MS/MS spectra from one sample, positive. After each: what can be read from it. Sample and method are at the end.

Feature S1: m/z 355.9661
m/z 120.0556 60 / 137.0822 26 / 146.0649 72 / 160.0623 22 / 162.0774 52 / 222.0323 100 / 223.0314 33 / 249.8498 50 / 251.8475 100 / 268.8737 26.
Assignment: By mass alone: 137.0822 C6H9N4+, 120.0556 C6H6N3+. Retention 3.6 min.

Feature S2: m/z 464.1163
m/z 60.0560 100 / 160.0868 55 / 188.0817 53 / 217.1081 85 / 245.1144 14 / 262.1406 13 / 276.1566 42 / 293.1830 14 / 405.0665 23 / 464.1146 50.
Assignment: By mass alone: 160.0868 C9H10N3+. Retention 3.6 min.

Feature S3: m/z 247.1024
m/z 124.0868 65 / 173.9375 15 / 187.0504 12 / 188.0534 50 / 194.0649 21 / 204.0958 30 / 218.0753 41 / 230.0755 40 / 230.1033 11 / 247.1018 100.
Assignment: Neutral losses: NH3 to 230.0755, HNCO to 204.0958. Retention 3.6 min.

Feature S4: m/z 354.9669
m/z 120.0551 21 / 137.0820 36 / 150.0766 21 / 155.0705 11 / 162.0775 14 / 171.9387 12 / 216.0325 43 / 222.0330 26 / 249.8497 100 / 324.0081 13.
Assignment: By mass alone: 137.0820 C6H9N4+, 120.0551 C6H6N3+. Retention 3.6 min.

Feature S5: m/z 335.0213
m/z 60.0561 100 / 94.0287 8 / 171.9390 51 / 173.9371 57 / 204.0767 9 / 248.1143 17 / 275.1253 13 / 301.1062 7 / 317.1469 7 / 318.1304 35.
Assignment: By mass alone: 94.0287 C5H4NO+. Retention 3.7 min.

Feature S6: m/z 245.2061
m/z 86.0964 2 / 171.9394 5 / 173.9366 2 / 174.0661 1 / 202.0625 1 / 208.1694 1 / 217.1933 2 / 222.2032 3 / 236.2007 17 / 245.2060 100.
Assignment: By mass alone: 86.0964 C5H12N+. Retention 3.7 min.

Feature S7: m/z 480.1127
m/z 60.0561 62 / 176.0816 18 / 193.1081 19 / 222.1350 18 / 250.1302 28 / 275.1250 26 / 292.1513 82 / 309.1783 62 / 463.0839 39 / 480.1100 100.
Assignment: Unknown. Retention 3.7 min.

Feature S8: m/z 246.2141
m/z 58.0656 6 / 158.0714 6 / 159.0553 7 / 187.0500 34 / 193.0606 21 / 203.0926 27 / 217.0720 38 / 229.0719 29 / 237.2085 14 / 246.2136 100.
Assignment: No annotation. Retention 3.7 min.

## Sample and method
Source given for the study: environmental samples
Acquired on: Q Exactive
Preparation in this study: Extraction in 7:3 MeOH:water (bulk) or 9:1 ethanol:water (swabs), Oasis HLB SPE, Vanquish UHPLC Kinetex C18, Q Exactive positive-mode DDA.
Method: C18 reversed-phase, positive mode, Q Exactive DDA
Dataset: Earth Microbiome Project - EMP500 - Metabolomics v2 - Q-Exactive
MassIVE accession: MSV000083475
